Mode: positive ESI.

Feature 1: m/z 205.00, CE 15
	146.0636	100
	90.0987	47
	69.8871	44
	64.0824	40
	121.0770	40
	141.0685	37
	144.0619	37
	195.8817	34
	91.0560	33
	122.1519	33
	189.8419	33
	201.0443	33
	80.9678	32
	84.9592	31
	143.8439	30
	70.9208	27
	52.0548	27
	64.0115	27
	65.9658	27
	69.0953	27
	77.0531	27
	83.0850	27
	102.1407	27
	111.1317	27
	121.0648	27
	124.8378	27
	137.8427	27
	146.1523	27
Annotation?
Formula: undetermined. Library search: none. RT 432 s.

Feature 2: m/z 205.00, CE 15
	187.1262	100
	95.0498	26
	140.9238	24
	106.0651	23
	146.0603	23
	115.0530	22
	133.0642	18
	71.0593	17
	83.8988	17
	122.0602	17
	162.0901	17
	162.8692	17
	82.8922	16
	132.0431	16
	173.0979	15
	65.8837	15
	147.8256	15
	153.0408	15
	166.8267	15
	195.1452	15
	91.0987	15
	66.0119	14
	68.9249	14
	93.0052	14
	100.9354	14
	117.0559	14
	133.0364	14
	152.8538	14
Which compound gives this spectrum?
Formula: undetermined. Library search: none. RT 434 s.

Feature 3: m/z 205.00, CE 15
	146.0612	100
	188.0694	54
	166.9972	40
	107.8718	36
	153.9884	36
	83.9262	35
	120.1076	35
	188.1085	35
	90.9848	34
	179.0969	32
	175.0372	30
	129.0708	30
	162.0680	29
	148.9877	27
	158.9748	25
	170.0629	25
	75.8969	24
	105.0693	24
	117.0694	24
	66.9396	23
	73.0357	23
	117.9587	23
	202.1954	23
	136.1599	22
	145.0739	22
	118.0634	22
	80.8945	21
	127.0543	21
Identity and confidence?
Formula: undetermined. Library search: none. RT 443 s.

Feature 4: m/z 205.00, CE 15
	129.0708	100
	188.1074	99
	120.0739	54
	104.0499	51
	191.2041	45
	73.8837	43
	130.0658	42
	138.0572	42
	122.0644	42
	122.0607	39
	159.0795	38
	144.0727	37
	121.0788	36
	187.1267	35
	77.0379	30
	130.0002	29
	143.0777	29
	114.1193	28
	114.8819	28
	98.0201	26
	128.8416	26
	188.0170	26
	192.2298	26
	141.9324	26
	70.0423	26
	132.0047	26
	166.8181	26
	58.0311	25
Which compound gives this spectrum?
Formula: undetermined. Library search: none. RT 445 s.

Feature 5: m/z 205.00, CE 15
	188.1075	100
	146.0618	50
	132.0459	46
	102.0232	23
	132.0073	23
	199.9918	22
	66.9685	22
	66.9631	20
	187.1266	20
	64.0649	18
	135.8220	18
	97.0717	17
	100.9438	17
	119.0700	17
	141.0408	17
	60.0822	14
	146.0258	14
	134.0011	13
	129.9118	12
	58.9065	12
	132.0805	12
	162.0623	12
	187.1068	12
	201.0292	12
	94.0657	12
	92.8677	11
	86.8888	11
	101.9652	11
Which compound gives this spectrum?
Formula: undetermined. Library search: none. RT 447 s.

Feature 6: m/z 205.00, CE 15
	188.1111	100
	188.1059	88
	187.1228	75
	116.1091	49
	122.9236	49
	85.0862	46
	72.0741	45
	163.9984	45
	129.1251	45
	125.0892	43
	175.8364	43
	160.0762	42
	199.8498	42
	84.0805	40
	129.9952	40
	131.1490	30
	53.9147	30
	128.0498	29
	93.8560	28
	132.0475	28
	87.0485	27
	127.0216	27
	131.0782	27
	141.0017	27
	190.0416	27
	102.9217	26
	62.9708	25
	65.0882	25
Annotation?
Formula: undetermined. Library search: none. RT 451 s.

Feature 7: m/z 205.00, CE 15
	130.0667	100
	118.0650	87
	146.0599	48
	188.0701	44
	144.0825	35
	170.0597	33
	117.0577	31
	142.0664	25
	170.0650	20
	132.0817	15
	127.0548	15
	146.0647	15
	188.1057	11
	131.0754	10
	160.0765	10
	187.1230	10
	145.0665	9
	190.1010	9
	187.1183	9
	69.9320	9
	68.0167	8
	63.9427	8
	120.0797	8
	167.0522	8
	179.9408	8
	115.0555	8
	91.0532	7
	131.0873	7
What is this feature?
Formula: undetermined. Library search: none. RT 455 s.

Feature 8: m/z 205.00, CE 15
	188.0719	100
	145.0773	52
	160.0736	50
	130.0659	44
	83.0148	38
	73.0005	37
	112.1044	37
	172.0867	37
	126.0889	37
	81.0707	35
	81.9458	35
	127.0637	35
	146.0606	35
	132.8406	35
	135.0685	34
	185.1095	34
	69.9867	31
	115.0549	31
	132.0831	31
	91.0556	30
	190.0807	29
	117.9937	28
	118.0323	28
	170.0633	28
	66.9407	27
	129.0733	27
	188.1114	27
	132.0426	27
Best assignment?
Formula: undetermined. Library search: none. RT 457 s.

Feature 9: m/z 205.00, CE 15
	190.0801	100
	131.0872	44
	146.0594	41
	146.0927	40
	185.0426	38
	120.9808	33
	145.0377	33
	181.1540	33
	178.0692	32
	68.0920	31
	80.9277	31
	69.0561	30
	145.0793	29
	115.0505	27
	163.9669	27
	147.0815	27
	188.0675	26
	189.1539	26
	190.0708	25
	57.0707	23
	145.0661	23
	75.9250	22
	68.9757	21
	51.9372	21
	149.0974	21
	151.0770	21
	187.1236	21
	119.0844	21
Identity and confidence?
Formula: undetermined. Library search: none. RT 462 s.

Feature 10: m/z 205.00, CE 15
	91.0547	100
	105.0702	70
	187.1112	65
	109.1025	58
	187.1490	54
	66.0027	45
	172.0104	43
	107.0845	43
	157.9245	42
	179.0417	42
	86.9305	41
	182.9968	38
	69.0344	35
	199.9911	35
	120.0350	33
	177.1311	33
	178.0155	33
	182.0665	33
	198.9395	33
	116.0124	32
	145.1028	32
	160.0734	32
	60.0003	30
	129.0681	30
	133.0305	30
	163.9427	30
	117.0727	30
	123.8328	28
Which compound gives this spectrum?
Formula: undetermined. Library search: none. RT 514 s.

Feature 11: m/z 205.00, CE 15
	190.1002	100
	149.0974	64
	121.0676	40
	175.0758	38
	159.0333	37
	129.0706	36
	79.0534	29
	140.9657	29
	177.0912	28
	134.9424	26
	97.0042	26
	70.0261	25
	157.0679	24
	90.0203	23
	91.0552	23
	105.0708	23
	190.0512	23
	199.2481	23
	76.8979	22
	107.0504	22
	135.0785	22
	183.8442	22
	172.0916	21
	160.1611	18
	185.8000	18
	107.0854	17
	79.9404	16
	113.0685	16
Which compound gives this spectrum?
Formula: undetermined. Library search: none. RT 533 s.

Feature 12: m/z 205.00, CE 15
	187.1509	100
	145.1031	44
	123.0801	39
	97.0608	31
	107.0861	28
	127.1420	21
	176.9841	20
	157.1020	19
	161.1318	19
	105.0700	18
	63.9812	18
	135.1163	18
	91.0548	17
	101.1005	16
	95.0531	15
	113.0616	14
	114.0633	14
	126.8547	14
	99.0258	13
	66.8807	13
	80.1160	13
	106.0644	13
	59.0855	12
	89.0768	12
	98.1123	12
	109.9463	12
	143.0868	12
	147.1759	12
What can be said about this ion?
Formula: undetermined. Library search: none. RT 550 s.

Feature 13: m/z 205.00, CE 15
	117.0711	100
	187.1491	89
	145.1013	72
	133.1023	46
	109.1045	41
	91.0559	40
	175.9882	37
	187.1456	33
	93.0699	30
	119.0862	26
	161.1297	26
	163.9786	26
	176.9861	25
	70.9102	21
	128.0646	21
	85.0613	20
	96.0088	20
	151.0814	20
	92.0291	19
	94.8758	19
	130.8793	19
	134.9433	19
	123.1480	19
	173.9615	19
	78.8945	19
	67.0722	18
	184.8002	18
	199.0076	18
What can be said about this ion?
Formula: undetermined. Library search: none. RT 552 s.

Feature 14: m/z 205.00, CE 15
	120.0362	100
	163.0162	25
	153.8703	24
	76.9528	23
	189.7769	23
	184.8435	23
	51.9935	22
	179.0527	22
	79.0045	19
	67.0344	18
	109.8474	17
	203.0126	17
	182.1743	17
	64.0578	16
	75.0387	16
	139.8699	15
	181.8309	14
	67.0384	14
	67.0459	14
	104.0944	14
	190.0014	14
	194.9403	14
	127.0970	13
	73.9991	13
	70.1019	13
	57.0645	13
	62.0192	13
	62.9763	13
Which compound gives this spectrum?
Formula: undetermined. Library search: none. RT 556 s.

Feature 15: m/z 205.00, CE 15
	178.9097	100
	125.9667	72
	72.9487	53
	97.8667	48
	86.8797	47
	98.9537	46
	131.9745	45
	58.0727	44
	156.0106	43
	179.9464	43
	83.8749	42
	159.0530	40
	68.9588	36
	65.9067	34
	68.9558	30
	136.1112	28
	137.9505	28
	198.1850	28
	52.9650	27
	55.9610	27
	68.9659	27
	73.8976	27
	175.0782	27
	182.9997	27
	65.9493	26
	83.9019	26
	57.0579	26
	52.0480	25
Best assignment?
Formula: undetermined. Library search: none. RT 697 s.

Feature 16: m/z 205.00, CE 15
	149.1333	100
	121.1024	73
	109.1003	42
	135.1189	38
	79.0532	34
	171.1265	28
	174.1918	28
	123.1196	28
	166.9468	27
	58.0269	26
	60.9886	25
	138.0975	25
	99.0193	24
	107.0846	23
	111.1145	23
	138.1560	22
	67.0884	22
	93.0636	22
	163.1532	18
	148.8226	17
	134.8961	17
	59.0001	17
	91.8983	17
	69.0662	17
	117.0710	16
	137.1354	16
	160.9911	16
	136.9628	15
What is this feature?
Formula: undetermined. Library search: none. RT 734 s.

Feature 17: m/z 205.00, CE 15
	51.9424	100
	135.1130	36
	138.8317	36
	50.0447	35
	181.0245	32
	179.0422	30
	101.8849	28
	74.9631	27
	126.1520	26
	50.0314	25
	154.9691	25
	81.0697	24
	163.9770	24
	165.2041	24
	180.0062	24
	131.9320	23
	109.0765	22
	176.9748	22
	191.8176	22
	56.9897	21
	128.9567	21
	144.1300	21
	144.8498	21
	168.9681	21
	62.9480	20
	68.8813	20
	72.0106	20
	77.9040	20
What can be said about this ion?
Formula: undetermined. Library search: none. RT 737 s.

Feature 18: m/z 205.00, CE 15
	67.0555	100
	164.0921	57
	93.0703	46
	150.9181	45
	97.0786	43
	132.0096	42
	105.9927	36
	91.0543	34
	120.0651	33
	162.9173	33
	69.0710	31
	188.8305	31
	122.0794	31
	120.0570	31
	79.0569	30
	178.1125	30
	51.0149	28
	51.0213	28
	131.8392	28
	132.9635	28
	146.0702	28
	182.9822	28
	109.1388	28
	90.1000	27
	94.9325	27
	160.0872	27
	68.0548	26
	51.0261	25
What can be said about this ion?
Formula: undetermined. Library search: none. RT 810 s.

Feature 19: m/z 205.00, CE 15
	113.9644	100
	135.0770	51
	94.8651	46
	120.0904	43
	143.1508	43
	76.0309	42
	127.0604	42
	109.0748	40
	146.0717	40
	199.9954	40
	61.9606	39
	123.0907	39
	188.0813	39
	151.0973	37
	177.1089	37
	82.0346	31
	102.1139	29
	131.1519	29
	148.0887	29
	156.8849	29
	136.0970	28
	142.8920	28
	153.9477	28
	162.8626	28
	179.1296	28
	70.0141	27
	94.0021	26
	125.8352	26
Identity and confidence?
Formula: undetermined. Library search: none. RT 812 s.

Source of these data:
Instrument: Waters SYNAPT G2-S
